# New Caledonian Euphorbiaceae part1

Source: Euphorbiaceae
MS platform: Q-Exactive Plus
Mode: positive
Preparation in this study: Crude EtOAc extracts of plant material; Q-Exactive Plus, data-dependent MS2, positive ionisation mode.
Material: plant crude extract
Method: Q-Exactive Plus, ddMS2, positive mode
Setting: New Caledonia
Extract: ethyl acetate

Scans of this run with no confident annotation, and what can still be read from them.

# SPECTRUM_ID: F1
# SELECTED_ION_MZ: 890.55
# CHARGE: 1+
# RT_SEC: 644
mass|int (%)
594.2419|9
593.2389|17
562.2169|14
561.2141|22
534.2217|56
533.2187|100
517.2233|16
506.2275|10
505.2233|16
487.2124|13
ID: Ion C54H73N4O7+, likely [M+H]+ of C54H72N4O7; structure open. Likely class: Tetrapyrroles and derivatives. What was isolated is the M+1 isotope of that ion. (p = 0.83)

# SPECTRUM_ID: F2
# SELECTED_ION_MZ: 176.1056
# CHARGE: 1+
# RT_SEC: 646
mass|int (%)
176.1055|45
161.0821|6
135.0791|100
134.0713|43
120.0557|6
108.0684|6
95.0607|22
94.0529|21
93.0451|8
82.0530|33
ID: Small ions: 134.0713 C7H8N3+, 120.0557 C6H6N3+.

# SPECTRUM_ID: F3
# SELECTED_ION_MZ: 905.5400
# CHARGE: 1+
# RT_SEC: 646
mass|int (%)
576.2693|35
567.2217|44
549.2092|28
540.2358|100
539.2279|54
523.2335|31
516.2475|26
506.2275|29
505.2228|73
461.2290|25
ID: Unknown.

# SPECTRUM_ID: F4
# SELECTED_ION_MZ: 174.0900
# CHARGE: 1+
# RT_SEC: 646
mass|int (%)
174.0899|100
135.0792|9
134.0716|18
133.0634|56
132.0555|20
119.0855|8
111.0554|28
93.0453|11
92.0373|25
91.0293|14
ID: Small ions: 134.0716 C7H8N3+, 132.0555 C7H6N3+, 119.0855 C9H11+.

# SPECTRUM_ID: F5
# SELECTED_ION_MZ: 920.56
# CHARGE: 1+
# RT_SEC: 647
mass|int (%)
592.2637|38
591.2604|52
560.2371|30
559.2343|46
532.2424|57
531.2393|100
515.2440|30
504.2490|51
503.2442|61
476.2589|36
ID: Ion C55H75N4O8+, likely [M+H]+ of C55H74N4O8; structure open. What was isolated is the M+1 isotope of that ion. (p = 0.72)

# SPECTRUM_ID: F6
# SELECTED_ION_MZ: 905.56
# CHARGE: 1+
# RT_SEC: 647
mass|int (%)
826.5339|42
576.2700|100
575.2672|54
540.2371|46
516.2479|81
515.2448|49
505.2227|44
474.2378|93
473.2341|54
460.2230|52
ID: No annotation.

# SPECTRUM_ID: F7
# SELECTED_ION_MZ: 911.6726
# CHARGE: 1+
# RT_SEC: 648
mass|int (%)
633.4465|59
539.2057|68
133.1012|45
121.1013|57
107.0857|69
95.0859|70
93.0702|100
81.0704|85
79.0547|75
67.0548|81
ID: Small ions: 107.0857 C8H11+, 95.0859 C7H11+, 93.0702 C7H9+, 81.0704 C6H9+, 79.0547 C6H7+, 67.0548 C5H7+.

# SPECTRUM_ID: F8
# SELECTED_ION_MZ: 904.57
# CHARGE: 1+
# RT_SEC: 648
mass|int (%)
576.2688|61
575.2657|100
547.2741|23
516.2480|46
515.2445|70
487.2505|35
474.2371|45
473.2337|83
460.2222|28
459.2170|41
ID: Ion C55H75N4O7+, likely [M+H]+ of C55H74N4O7; structure open. Likely class: Tetrapyrroles and derivatives. What was isolated is the M+1 isotope of that ion. (p = 0.89)

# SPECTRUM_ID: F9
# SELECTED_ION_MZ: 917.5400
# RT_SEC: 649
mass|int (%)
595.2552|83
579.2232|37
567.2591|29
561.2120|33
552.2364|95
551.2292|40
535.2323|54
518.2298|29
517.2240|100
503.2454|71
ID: No annotation.

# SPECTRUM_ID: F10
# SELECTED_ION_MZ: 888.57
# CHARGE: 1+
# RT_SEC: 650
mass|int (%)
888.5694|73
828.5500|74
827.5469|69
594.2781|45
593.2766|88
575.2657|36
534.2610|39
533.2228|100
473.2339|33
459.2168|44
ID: Ion C55H75N4O6+, likely [M+H]+ of C55H74N4O6; structure open. What was isolated is the M+1 isotope of that ion. (p = 0.75)

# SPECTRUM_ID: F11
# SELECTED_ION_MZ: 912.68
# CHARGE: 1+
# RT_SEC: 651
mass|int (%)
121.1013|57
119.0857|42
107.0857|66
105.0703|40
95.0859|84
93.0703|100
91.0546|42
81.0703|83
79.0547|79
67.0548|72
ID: Small ions: 119.0857 C9H11+, 107.0857 C8H11+, 105.0703 C8H9+, 95.0859 C7H11+, 93.0703 C7H9+, 91.0546 C7H7+, 81.0703 C6H9+, 79.0547 C6H7+, 67.0548 C5H7+.

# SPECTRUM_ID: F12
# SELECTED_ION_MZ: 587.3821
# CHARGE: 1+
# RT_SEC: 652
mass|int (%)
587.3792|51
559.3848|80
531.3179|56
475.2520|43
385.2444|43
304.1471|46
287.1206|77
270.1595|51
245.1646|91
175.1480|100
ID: Not annotated.

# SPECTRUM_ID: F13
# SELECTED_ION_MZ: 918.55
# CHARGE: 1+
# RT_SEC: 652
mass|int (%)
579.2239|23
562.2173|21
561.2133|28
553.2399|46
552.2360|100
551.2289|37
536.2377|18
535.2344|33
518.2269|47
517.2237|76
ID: Ion formula probably C55H73N4O8+. Likely class: Tetrapyrroles and derivatives. What was isolated is the M+1 isotope of that ion. (p = 0.72)

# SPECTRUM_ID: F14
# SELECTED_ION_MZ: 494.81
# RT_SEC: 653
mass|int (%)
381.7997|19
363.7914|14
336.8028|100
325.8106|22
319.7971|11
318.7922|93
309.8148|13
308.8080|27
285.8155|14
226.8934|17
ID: Reads as inorganic or metal-containing ion. (p = 0.80)

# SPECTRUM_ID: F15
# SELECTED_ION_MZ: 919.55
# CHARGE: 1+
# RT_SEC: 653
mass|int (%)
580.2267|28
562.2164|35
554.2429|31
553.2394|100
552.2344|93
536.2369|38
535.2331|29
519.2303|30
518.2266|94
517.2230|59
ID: Ion formula probably C55H73N4O8+. Likely class: Tetrapyrroles and derivatives. What was isolated is the M+2 isotope of that ion. (p = 0.71)
